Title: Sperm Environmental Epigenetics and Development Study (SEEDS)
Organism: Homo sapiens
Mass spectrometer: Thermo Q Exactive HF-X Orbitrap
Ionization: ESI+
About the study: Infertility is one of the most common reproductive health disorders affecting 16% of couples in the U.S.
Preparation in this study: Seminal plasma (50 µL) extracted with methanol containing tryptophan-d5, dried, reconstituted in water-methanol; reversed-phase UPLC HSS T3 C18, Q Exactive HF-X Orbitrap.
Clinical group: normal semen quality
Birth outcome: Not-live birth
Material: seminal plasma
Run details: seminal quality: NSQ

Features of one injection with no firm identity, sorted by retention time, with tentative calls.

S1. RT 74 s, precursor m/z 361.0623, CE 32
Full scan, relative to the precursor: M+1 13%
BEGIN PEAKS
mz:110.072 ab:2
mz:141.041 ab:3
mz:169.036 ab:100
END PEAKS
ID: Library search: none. Ranked ion formulas (unconfirmed): C11H13N4O10+ 0.81. The first would be C11H12N4O10 as [M+H]+.

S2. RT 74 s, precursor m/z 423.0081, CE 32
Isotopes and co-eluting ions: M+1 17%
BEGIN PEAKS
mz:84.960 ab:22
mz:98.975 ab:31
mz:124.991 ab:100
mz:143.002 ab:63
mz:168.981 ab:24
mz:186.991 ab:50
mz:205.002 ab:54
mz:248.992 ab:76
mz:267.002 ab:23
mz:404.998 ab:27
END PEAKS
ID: Likely calcium adduct ion: CaC13H14NO11Na+.

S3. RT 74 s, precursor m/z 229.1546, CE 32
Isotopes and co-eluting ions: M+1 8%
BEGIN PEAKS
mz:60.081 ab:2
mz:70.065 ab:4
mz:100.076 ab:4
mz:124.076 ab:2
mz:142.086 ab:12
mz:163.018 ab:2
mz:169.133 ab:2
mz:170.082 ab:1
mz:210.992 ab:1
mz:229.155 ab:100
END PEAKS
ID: [M]+ of C11H21N2O3; best candidate, uncertain: Tmap, CC(C(=O)N1CCCC1C(=O)[O-])[N+](C)(C)C. Likely class: Carboxylic acids and derivatives.
Assigned peaks: 229.155 C11H21N2O3+ precursor; 170.082 C8H12NO3+ loss of C3H9N; 169.133 C9H17N2O+ loss of C2H4O2; 142.086 C7H12NO2+ loss of C4H9NO; 124.076 C7H10NO+; 100.076 C5H10NO+; 70.065 C4H8N+; 60.081 C3H10N+
Candidates for C11H20N2O3 [M]+, with the chance of each: Tmap, CC(C(=O)N1CCCC1C(=O)[O-])[N+](C)(C)C 0.68; other 0.32

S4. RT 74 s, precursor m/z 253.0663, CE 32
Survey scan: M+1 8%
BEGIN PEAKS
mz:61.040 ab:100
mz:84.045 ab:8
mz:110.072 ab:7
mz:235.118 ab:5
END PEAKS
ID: Best ion formula, uncertain: C7H13N2O8+.
Assigned peaks: 84.045 C4H6NO+

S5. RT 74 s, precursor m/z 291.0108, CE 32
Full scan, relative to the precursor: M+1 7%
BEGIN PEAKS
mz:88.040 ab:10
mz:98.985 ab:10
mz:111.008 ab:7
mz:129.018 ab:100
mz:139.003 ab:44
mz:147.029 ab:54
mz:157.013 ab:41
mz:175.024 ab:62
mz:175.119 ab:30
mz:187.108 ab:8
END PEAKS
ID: Likely formula C6H11O11P ([M+H]+, ion C6H12O11P+). This scan alone may not settle the call.
Assigned peaks: 157.013 C6H5O5+; 147.029 C5H7O5+; 129.018 C5H5O4+; 111.008 C5H3O3+; 98.985 H4O4P+

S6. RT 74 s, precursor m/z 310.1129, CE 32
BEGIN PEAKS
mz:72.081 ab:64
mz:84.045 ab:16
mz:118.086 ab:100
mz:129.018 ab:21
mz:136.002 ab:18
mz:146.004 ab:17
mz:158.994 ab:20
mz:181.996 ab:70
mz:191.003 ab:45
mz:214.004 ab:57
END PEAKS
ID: Likely formula C11H19NO9 ([M+H]+, ion C11H20NO9+). Some main peaks are unassigned, so the spectrum may be mixed. The spectrum may be mixed.

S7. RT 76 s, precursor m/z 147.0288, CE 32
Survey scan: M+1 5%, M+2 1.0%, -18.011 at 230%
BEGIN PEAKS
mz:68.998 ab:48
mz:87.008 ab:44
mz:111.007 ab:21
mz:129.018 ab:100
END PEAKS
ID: [M+H]+ of C5H6O5, probably Acetonedicarboxylic acid, O=C(O)CC(=O)CC(=O)O.
Assigned peaks: 129.018 C5H5O4+ loss of H2O; 111.007 C5H3O3+ loss of 2 H2O; 87.008 C3H3O3+ loss of C2H4O2; 68.998 C3HO2+ loss of C2H6O3
Candidates for C5H6O5 [M+H]+, with the chance of each: Acetonedicarboxylic acid, O=C(O)CC(=O)CC(=O)O 0.81; other 0.19

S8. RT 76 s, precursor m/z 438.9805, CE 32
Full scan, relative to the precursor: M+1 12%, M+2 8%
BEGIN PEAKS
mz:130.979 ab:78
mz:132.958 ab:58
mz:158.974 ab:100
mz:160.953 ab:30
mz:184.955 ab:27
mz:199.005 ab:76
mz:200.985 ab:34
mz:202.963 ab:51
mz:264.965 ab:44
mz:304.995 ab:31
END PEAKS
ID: Likely inorganic or metal-containing ion.

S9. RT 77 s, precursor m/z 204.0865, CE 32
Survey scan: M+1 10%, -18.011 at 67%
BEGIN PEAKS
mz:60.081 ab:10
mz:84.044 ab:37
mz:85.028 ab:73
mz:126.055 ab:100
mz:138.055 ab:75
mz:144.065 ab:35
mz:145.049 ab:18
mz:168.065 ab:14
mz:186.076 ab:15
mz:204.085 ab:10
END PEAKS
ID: [M+H-H2O]+ of C8H15NO6; best candidate, uncertain: N-acetylglucosamine, CC(=O)NC1C(O)OC(CO)C(O)C1O. Likely class: Organooxygen compounds.
Assigned peaks: 204.085 C8H14NO5+ precursor; 186.076 C8H12NO4+ loss of H2O; 168.065 C8H10NO3+ loss of 2 H2O; 145.049 C6H9O4+ loss of C2H5NO; 144.065 C6H10NO3+ loss of C2H4O2; 138.055 C7H8NO2+ loss of CH6O3; 126.055 C6H8NO2+ loss of C2H6O3; 85.028 C4H5O2+; 84.044 C4H6NO+; 60.081 C3H10N+
Candidates, with the chance of each: N-acetylglucosamine, CC(=O)NC1C(O)OC(CO)C(O)C1O as [M+H-H2O]+ 0.57; N-Acetyl-glucopyranosylamine, CC(=O)NC1OC(CO)C(O)C(O)C1O as [M+H-H2O]+ 0.09; CC1=NC2C(O1)OC(CO)C(O)C2O as [M+H]+ 0.03; other 0.31

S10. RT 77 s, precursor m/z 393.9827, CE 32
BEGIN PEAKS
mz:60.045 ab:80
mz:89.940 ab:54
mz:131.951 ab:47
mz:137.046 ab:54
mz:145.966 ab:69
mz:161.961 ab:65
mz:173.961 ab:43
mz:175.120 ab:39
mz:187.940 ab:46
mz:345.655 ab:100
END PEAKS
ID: Likely inorganic or metal-containing ion. The spectrum may be mixed.

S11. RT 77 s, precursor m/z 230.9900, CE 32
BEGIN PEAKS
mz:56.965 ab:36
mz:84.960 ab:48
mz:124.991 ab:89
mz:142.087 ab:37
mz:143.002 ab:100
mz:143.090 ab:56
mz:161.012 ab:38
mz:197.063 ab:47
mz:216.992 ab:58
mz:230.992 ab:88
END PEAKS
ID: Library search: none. No formula scored well.

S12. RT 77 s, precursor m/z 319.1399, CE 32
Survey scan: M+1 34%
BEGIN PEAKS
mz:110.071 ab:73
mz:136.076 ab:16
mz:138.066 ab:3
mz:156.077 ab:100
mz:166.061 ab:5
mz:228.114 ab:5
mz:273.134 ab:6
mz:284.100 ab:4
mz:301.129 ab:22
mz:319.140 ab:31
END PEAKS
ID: Likely YH dipeptide, NC(Cc1ccc(O)cc1)C(=O)NC(Cc1cnc[nH]1)C(=O)O or a close isomer (C15H18N4O4, [M+H]+). Likely class: Carboxylic acids and derivatives.
Assigned peaks: 319.140 C15H19N4O4+ precursor; 301.129 C15H17N4O3+ loss of H2O; 273.134 C14H17N4O2+ loss of CH2O2; 228.114 C13H14N3O+ loss of C2H5NO3; 166.061 C7H8N3O2+; 156.077 C6H10N3O2+; 136.076 C8H10NO+; 110.071 C5H8N3+
Candidates for C15H18N4O4 [M+H]+, with the chance of each: YH dipeptide, NC(Cc1ccc(O)cc1)C(=O)NC(Cc1cnc[nH]1)C(=O)O 0.76; other 0.24

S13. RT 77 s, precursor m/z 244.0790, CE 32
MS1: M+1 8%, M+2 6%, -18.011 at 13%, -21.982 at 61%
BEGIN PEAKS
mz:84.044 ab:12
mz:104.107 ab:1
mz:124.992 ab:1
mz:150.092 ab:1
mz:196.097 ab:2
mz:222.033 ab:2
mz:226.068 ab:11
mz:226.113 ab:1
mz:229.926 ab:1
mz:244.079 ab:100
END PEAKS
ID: Tentatively N-acetylglucosamine, CC(=O)NC1C(O)OC(CO)C(O)C1O or a related isomer (C8H15NO6, [M+Na]+). Likely class: Organooxygen compounds.
Assigned peaks: 244.079 C8H15NNaO6+ precursor; 226.068 C8H13NNaO5+ loss of H2O; 104.107 C5H14NO+; 84.044 C4H6NO+
Candidates for C8H15NO6 [M+Na]+, with the chance of each: N-acetylglucosamine, CC(=O)NC1C(O)OC(CO)C(O)C1O 0.26; N-Acetyl-D-Mannosamine, CC(=O)NC(C=O)C(O)C(O)C(O)CO 0.08; CN(C=O)C1C(O)OC(CO)C(O)C1O 0.06; other 0.60

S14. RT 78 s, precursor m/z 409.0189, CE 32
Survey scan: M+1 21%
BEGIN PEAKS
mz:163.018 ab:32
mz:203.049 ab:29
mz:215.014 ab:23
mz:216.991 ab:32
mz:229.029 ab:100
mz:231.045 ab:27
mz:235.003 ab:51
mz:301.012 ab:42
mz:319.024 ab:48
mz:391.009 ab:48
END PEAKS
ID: Likely metal adduct ion.

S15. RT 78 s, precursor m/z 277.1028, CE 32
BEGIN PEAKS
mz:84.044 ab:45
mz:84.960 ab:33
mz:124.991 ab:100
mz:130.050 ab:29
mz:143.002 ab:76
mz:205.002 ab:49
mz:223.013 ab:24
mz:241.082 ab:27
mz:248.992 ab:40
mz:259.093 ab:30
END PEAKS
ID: Likely formula C10H16N2O7 ([M+H]+, ion C10H17N2O7+). Some main peaks are unassigned, so the spectrum may be mixed. The spectrum may be mixed.

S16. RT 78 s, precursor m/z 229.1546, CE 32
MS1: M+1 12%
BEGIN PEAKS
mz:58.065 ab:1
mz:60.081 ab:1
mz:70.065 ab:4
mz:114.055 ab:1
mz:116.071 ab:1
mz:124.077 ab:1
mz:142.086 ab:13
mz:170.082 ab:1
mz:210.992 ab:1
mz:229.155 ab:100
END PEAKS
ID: [M]+ of C11H21N2O3, probably Tmap, CC(C(=O)N1CCCC1C(=O)[O-])[N+](C)(C)C. Likely class: Carboxylic acids and derivatives.
Assigned peaks: 229.155 C11H21N2O3+ precursor; 142.086 C7H12NO2+ loss of C4H9NO; 116.071 C5H10NO2+; 114.055 C5H8NO2+; 70.065 C4H8N+ pyrrolinium (proline/pyrrolidine immonium); 60.081 C3H10N+ protonated trimethylamine; 58.065 C3H8N+
Candidates for C11H20N2O3 [M]+, with the chance of each: Tmap, CC(C(=O)N1CCCC1C(=O)[O-])[N+](C)(C)C 0.70; other 0.30

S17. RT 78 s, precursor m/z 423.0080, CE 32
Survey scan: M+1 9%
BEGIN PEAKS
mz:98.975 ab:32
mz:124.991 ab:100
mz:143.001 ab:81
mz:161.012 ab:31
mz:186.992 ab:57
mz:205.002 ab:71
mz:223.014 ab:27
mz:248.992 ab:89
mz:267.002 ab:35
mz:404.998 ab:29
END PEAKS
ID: Likely calcium adduct ion: CaC13H14NO11Na+.

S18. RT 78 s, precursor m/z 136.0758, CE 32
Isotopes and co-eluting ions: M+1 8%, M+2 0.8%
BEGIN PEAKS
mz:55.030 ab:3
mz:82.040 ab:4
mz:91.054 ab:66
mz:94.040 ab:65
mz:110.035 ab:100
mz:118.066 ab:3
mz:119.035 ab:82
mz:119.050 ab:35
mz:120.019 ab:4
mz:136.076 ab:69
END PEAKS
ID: Composition C8H10NO+; not identified further.

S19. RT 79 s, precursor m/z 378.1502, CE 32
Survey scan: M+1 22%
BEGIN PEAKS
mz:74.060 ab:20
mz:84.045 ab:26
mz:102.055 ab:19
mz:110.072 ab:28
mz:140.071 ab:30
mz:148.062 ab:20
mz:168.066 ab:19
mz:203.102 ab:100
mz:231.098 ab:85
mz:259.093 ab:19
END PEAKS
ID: Tentatively Thr-Glu-Glu, CC(O)C(N)C(=O)NC(CCC(=O)O)C(=O)NC(CCC(=O)O)C(=O)O or a related isomer (C14H23N3O9, [M+H]+).
Assigned peaks: 259.093 C10H15N2O6+; 231.098 C9H15N2O5+; 203.102 C8H15N2O4+; 168.066 C8H10NO3+; 140.071 C7H10NO2+; 110.072 C5H8N3+; 102.055 C4H8NO2+; 84.045 C4H6NO+; 74.060 C3H8NO+
Candidates for C14H23N3O9 [M+H]+, with the chance of each: Thr-Glu-Glu, CC(O)C(N)C(=O)NC(CCC(=O)O)C(=O)NC(CCC(=O)O)C(=O)O 0.35; other 0.65

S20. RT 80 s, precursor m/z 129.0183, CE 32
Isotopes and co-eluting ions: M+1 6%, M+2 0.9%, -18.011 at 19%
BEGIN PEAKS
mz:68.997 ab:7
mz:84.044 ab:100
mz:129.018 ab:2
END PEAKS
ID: Composition C5H5O4+; not identified further. This ion alone may not settle the call. Some main peaks are unassigned, so the spectrum may be mixed.

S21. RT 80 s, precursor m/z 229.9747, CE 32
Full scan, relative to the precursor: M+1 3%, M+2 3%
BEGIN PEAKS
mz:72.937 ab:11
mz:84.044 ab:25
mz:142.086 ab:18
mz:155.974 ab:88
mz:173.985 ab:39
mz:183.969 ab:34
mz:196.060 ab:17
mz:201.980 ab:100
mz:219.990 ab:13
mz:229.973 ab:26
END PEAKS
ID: Likely iron adduct ion: FeC6H8NO5+.

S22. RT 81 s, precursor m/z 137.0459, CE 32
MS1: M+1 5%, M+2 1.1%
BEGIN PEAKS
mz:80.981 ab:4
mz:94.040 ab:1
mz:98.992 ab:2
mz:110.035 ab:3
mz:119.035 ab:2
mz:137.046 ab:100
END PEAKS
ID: Likely formula C5H4N4O ([M+H]+, ion C5H5N4O+).
Assigned peaks: 137.046 C5H5N4O+ precursor; 119.035 C5H3N4+ loss of H2O; 110.035 C4H4N3O+ loss of HCN; 94.040 C4H4N3+ loss of HNCO
Candidates for C5H4N4O [M+H]+, with the chance of each: Allopurinol, Oc1ncnc2n[nH]cc12 0.17; Hypoxanthine, Oc1ncnc2nc[nH]c12 0.17; 2-Hydroxypurine, O=c1ncc2[nH]cnc2[nH]1 0.09; other 0.57

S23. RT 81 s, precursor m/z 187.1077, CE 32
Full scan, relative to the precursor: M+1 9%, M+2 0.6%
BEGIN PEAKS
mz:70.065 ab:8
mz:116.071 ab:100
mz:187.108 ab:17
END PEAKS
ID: Likely Alanyl-proline, CC(N)C(=O)N1CCCC1C(=O)O or a close isomer (C8H14N2O3, [M+H]+). Likely class: Carboxylic acids and derivatives.
Assigned peaks: 187.108 C8H15N2O3+ precursor; 116.071 C5H10NO2+ loss of C3H5NO; 70.065 C4H8N+
Candidates for C8H14N2O3 [M+H]+, with the chance of each: Alanyl-proline, CC(N)C(=O)N1CCCC1C(=O)O 0.74; other 0.26

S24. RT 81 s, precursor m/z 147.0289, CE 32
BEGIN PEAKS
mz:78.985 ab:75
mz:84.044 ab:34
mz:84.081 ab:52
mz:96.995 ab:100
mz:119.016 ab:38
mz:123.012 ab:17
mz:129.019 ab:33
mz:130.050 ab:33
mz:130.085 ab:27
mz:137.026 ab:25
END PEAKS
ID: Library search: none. No formula scored well. Neutral losses: H2O to 129.019. Fragments with one fitting formula: 129.019 C5H5O4+, 84.044 C4H6NO+. Often a marker: 84.044 (glutamate or glutamine fragment); isomers are possible. The spectrum may be mixed.

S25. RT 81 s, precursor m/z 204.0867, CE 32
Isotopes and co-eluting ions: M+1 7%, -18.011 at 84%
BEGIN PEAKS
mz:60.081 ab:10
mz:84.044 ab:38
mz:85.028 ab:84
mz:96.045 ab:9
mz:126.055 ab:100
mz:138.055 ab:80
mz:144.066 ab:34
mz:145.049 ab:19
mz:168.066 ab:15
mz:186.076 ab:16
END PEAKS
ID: [M+H-H2O]+ of C8H15NO6; best candidate, uncertain: N-acetylglucosamine, CC(=O)NC1C(O)OC(CO)C(O)C1O. Likely class: Organooxygen compounds.
Assigned peaks: 186.076 C8H12NO4+ loss of H2O; 168.066 C8H10NO3+ loss of 2 H2O; 145.049 C6H9O4+ loss of C2H5NO; 144.066 C6H10NO3+ loss of C2H4O2; 138.055 C7H8NO2+ loss of CH6O3; 126.055 C6H8NO2+ loss of C2H6O3; 96.045 C5H6NO+; 85.028 C4H5O2+; 84.044 C4H6NO+; 60.081 C3H10N+
Candidates, with the chance of each: N-acetylglucosamine, CC(=O)NC1C(O)OC(CO)C(O)C1O as [M+H-H2O]+ 0.57; N-Acetyl-glucopyranosylamine, CC(=O)NC1OC(CO)C(O)C(O)C1O as [M+H-H2O]+ 0.09; CC1=NC2C(O1)OC(CO)C(O)C2O as [M+H]+ 0.03; other 0.31

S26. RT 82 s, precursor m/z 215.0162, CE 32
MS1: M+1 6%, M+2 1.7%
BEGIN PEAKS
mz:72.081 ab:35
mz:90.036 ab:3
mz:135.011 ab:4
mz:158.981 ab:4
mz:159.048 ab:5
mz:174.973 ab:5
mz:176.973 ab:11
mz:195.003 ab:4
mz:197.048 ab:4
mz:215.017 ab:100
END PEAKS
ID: Composition C6H8NaO7+; not identified further. This ion alone may not settle the call.

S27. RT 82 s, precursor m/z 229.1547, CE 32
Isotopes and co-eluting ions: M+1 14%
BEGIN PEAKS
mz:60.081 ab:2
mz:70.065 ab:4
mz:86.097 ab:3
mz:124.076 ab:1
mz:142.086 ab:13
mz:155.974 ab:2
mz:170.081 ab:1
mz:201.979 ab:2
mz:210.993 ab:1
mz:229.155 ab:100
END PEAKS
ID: [M]+ of C11H21N2O3; best candidate, uncertain: Tmap, CC(C(=O)N1CCCC1C(=O)[O-])[N+](C)(C)C. Likely class: Carboxylic acids and derivatives.
Assigned peaks: 229.155 C11H21N2O3+ precursor; 170.081 C8H12NO3+ loss of C3H9N; 142.086 C7H12NO2+ loss of C4H9NO; 124.076 C7H10NO+; 86.097 C5H12N+; 70.065 C4H8N+; 60.081 C3H10N+
Candidates for C11H20N2O3 [M]+, with the chance of each: Tmap, CC(C(=O)N1CCCC1C(=O)[O-])[N+](C)(C)C 0.67; other 0.33

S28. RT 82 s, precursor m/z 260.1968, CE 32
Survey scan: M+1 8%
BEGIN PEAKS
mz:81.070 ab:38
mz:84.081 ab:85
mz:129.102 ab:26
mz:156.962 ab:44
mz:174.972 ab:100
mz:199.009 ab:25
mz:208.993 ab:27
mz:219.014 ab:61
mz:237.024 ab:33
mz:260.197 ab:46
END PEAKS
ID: Likely formula C12H25N3O3 ([M+H]+, ion C12H26N3O3+). Some main peaks are unassigned, so the spectrum may be mixed.

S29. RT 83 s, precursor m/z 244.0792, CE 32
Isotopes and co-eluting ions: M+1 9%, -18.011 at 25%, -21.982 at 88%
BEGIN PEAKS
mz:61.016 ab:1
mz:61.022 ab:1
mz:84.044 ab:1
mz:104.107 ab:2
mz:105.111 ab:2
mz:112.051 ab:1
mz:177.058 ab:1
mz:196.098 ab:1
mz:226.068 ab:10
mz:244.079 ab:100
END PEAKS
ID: Likely formula C8H15NO6 ([M+Na]+, ion C8H15NNaO6+). This scan alone may not settle the call.
Assigned peaks: 244.079 C8H15NNaO6+ precursor; 226.068 C8H13NNaO5+ loss of H2O; 104.107 C5H14NO+; 84.044 C4H6NO+

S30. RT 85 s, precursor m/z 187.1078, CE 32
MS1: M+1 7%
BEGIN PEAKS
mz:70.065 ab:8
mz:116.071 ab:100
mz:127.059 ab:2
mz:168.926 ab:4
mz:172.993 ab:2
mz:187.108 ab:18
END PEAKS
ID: Tentatively Alanyl-proline, CC(N)C(=O)N1CCCC1C(=O)O or a related isomer (C8H14N2O3, [M+H]+). Likely class: Carboxylic acids and derivatives.
Assigned peaks: 187.108 C8H15N2O3+ precursor; 116.071 C5H10NO2+ loss of C3H5NO; 70.065 C4H8N+
Candidates for C8H14N2O3 [M+H]+, with the chance of each: Alanyl-proline, CC(N)C(=O)N1CCCC1C(=O)O 0.69; 1-[2-(methylamino)acetyl]pyrrolidine-2-carboxylic acid, CNCC(=O)N1CCCC1C(=O)O 0.03; other 0.28

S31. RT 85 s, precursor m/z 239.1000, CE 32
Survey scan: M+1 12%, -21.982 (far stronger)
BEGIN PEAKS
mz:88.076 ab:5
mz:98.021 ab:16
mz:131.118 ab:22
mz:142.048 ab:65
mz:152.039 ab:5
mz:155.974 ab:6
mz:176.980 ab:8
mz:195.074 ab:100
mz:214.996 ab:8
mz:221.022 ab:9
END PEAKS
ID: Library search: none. Ranked ion formulas (unconfirmed): C9H16N2NaO4+ 0.24. Fragments with one fitting formula: 131.118 C6H15N2O+.

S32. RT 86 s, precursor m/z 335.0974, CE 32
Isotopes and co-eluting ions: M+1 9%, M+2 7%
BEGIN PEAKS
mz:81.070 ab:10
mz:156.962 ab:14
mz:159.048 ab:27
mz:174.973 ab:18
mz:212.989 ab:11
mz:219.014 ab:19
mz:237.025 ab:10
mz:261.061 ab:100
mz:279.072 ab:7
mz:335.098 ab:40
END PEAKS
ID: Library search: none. Ranked ion formulas (unconfirmed): C10H21N2NaO7P+ 0.29; C14H23O5S2+ 0.11. Fragments with one fitting formula: 81.070 C6H9+.

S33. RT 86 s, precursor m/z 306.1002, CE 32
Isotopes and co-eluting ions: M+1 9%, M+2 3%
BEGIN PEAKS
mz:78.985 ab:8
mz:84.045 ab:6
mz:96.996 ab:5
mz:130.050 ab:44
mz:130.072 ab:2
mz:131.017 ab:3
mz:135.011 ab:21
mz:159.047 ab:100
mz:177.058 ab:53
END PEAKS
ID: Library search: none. Ranked ion formulas (unconfirmed): C12H20NO6S+ 0.89. The first would be C12H19NO6S as [M+H]+. Under C12H20NO6S+: fragment formulas: 177.058 C7H13O3S+, 159.047 C7H11O2S+, 135.011 C4H7O3S+, 130.050 C5H8NO3+, 96.996 CH5O3S+, 84.045 C4H6NO+, 78.985 CH3O2S+. Neutral losses: C5H7NO3 to 177.058.

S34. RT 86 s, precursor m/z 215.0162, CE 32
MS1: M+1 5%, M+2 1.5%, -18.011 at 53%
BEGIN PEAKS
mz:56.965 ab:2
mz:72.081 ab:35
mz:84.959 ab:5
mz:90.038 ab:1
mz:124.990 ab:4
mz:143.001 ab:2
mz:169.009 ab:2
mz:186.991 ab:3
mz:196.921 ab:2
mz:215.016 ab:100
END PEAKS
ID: Composition C6H8NaO7+; not identified further. This ion alone may not settle the call.
